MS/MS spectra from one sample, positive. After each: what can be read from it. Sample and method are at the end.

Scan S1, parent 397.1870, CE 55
215.0494|2
180.0891|7
179.0857|100 C14H11+
178.0779|37 C14H10+•
91.0548|3
84.0814|5 C5H10N+
70.0659|11 C4H8N+
Result: [M+H]+ of C21H24N4O4; best candidate, uncertain: N=C(N)NCCCC(NC(=O)OCC1c2ccccc2-c2ccccc21)C(=O)O. Estimated probability 0.68. Observed at 5.7 min.
Candidates for C21H24N4O4 [M+H]+, with the chance of each: N=C(N)NCCCC(NC(=O)OCC1c2ccccc2-c2ccccc21)C(=O)O: 0.68 | NC(N)=NCCCC(N)C(=O)OC(=O)OCC1c2ccccc2-c2ccccc21: 0.04 | NC(=NCCCC(N)C(=O)O)NC(=O)OCC1c2ccccc2-c2ccccc21: 0.03 | something else: 0.25

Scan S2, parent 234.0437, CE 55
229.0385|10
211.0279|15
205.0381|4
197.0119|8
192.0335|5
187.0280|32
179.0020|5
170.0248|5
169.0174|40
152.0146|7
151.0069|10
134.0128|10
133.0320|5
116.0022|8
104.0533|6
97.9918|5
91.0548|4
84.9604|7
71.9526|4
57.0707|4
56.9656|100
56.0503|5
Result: Probably not a sample metabolite as such: calcium adduct ion, CaC10H12NO3+. Estimated probability 0.70. Observed at 5.7 min.

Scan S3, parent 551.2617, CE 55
423.9767|2
180.0891|9
179.0857|100 C14H11+
178.0779|30 C14H10+•
158.0925|5 C6H12N3O2+
153.0658|8 C7H9N2O2+
127.0869|7 C6H11N2O+
120.0810|2
116.0710|4 C5H10NO2+
115.0869|3
91.0548|4 C7H7+
86.0970|2
84.0815|2
70.0659|65 C4H8N+
Result: Ion formula probably C28H35N6O6+. Estimated probability 0.51. Observed at 5.6 min.

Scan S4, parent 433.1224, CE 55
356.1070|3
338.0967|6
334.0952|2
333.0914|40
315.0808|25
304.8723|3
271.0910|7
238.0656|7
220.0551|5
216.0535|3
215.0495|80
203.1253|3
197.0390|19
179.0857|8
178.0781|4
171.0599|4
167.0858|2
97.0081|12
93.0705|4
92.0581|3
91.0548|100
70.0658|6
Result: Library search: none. Formula: undetermined. By mass alone: 91.0548 C7H7+, 70.0658 C4H8N+. Often a marker: 91.0548 (benzyl or tropylium); isomers are possible. Observed at 5.6 min.

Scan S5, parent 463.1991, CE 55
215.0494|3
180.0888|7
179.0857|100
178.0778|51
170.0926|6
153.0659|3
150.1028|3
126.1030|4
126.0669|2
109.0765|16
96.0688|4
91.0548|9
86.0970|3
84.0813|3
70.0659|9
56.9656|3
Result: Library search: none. Formula: undetermined. By mass alone: 170.0926 C7H12N3O2+, 109.0765 C6H9N2+, 91.0548 C7H7+, 70.0659 C4H8N+. Observed at 5.7 min.

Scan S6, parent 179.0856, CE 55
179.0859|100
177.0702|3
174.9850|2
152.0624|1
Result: The ion is C14H11+. Possibly formed in the source. Observed at 5.7 min.

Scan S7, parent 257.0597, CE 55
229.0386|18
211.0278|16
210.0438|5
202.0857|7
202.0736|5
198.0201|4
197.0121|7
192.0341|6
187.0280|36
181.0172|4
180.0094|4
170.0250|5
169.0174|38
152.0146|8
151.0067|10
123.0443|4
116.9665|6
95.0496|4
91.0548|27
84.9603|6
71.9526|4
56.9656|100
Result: Probably not a sample metabolite as such: calcium adduct ion, CaC12H13N2O2+. Estimated probability 0.54. Observed at 5.7 min.

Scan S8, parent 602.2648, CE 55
217.1336|9 C13H17N2O+
179.0856|30
178.0778|13
167.0816|14 C8H11N2O2+
155.1180|2
127.0867|3
120.0810|11 C8H10N+
116.0709|14 C5H10NO2+
91.0548|4
84.0815|4
74.0067|2
73.0291|6 C3H5O2+
72.0815|3
70.0659|100 C4H8N+
61.0634|2
61.0466|3
Result: Ion formula probably C29H40N5O7S+. This spectrum alone may not be enough to confirm it. Estimated probability 0.81. Observed at 5.6 min.
Candidates for C29H39N5O7S [M+H]+, with the chance of each: CSCCC(NC(=O)C1CCC(=O)N1)C(=O)N1CCCC1C(=O)NC(Cc1ccccc1)C(=O)N1CCCC1C(=O)O (in silico): 0.15 | something else: 0.85

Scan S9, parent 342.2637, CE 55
342.2649|10 C19H36NO4+ precursor
215.0495|26
210.2219|8 C14H28N+ (loss of C5H8O4)
193.0761|7
183.0587|10
180.0890|51
179.0868|30
178.0777|15
159.0653|40 C7H11O4+ (loss of C12H25N)
126.0551|7 C6H8NO2+
115.0392|16 C5H7O3+
111.1170|8 C8H15+
99.0446|56 C5H7O2+
97.1016|8 C7H13+
97.0082|6
91.0548|34 C7H7+
86.0970|8 C5H12N+
84.0814|16 C5H10N+
83.0862|24 C6H11+
70.0658|7 C4H8N+
69.0706|100 C5H9+
55.0550|20 C4H7+
Result: Ion formula probably C19H36NO4+. Estimated probability 0.64. Observed at 5.7 min.

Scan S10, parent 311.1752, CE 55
180.0890|8
179.0857|100 C14H11+ (loss of C5H12N2O2)
178.0778|33 C14H10+•
72.0815|12 C4H10N+
Result: [M+H]+ of C19H22N2O2; a weak lead is NCCCCNC(=O)OCC1c2ccccc2-c2ccccc21 or something close to it. Likely class: Fluorenes. Estimated probability 0.52. Observed at 5.7 min.
Candidates for C19H22N2O2 [M+H]+, with the chance of each: NCCCCNC(=O)OCC1c2ccccc2-c2ccccc21: 0.46 | something else: 0.54

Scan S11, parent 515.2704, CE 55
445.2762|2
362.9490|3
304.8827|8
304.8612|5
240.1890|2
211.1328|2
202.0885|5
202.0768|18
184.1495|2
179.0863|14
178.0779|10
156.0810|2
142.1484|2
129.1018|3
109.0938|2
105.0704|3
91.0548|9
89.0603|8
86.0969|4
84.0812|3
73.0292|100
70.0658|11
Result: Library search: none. Formula: undetermined. By mass alone: 91.0548 C7H7+, 89.0603 C4H9O2+, 73.0292 C3H5O2+, 70.0658 C4H8N+. Observed at 5.7 min.

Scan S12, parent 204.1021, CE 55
181.0444|7
167.0500|9
149.0233|31
146.0601|7 C9H8NO+ (loss of C3H6O)
144.0809|10 C10H10N+ (loss of C2H4O2)
144.0658|17
132.0807|9 C9H10N+ (loss of C3H4O2)
130.0656|6 C9H8N+ (loss of C3H6O2)
121.0292|9 C7H5O2+ (loss of C5H9N)
120.0811|14 C8H10N+ (loss of C4H4O2)
106.0037|5
105.0037|17
102.0214|6
99.0446|33 C5H7O2+ (loss of C7H7N)
97.0081|8
96.9616|6
91.0548|100 C7H7+ (loss of C5H7NO2)
86.0971|15
84.9603|6
72.0816|6 C4H10N+ (loss of C8H4O2)
57.0707|8 C4H9+ (loss of C8H5NO2)
56.9657|20
Result: Ion formula probably C12H14NO2+. This spectrum alone may not be enough to confirm it. Estimated probability 0.70. Observed at 5.7 min.

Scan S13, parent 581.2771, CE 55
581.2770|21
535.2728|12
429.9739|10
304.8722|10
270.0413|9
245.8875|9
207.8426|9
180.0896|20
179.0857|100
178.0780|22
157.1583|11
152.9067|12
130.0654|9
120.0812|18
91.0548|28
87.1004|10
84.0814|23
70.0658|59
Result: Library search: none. Formula: undetermined. Neutral losses: CH2O2 to 535.2728. By mass alone: 130.0654 C9H8N+, 120.0812 C8H10N+, 91.0548 C7H7+, 84.0814 C5H10N+, 70.0658 C4H8N+. Often a marker: 120.0812 (phenylalanine immonium), 91.0548 (benzyl or tropylium), 84.0814 (lysine or pipecolate immonium); isomers are possible. Observed at 5.7 min.

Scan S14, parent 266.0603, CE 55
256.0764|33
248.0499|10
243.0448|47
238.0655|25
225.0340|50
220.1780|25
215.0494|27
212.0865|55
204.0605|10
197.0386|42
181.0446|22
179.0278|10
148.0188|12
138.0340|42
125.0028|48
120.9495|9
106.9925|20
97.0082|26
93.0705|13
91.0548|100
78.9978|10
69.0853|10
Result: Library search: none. Formula: undetermined. Neutral losses: CO to 238.0655. By mass alone: 93.0705 C7H9+, 91.0548 C7H7+. Often a marker: 91.0548 (benzyl or tropylium); isomers are possible. Observed at 5.7 min.

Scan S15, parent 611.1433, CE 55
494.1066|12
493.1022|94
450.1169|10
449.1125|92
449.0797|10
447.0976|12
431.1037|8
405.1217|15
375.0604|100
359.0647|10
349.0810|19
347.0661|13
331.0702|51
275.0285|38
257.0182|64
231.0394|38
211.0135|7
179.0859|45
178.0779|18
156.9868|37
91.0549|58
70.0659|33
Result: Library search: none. Formula: undetermined. By mass alone: 91.0549 C7H7+. Often a marker: 91.0549 (benzyl or tropylium); isomers are possible. Observed at 5.7 min.

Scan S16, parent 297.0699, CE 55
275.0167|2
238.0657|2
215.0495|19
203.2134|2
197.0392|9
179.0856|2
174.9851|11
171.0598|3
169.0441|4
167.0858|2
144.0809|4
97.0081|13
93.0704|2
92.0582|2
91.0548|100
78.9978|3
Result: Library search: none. Tentative formulas, best first: C16H13N2O2S+, score 0.23. By mass alone: 91.0548 C7H7+. Often a marker: 91.0548 (benzyl or tropylium); isomers are possible. Observed at 5.7 min.

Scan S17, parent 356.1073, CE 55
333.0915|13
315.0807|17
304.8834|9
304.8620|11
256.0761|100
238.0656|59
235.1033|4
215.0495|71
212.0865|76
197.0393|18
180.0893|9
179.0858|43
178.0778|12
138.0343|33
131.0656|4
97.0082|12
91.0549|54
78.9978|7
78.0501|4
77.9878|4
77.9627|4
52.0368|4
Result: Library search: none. Tentative formulas, best first: C18H18N3O3S+, score 0.12. By mass alone: 91.0549 C7H7+. Often a marker: 91.0549 (benzyl or tropylium); isomers are possible. Observed at 5.6 min.

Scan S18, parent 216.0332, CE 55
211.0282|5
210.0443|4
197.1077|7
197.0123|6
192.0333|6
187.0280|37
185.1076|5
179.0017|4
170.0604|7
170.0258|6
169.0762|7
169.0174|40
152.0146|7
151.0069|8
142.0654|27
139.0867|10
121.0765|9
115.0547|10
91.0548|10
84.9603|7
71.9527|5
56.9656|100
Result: Probably not a sample metabolite as such: calcium adduct ion, CaC7H13N2OCl+. Estimated probability 0.63. Observed at 5.7 min.

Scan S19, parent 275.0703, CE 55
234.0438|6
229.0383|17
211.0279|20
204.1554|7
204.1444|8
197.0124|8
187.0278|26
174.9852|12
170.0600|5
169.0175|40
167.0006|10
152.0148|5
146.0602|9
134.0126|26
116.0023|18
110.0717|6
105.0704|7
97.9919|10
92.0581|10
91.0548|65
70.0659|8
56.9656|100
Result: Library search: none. Formula: undetermined. By mass alone: 146.0602 C9H8NO+, 110.0717 C5H8N3+, 105.0704 C8H9+, 91.0548 C7H7+, 70.0659 C4H8N+. Often a marker: 91.0548 (benzyl or tropylium); isomers are possible. Observed at 5.7 min.

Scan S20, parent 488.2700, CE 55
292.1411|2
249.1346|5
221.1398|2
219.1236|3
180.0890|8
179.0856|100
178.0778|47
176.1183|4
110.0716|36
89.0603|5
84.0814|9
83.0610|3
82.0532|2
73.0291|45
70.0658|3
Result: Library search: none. Formula: undetermined. By mass alone: 110.0716 C5H8N3+, 84.0814 C5H10N+, 73.0291 C3H5O2+. Often a marker: 110.0716 (histidine immonium); isomers are possible. The spectrum may be mixed. Observed at 5.6 min.

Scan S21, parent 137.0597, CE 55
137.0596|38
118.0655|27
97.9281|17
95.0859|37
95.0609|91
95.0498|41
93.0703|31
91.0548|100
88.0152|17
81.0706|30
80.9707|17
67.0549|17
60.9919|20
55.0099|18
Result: The ion is C8H9O2+. Possibly formed in the source. Observed at 5.6 min.

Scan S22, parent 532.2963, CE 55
202.9484|2
89.0603|7 C4H9O2+
73.0291|100 C3H5O2+
Result: Ion formula probably C22H46NO13+. This spectrum alone may not be enough to confirm it. Estimated probability 0.57. Observed at 5.6 min.
Candidates for C22H42O13 [M+NH4]+, with the chance of each: O=C(O)CCC(=O)OCCOCCOCCOCCOCCOCCOCCOCCOCCO (in silico): 0.07 | O=C(O)CCOCCOCCOCCOCCOCCOCCOCCOCCOCCC(=O)O: 0.05 | something else: 0.88

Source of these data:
Organism: Bacteroides thetaiotaomicron
Acquired on: Thermo Q-Exactive HF
Preparation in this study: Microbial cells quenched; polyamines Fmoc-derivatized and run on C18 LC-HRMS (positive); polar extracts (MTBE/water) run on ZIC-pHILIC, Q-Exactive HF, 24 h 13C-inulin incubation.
Sample metadata: method: Fmoc-derivatization-LC-HRMS; time: 24 h; material: microbial cells; treatment: 13C-labelled inulin tracer; strain: ATCC 29148
Study: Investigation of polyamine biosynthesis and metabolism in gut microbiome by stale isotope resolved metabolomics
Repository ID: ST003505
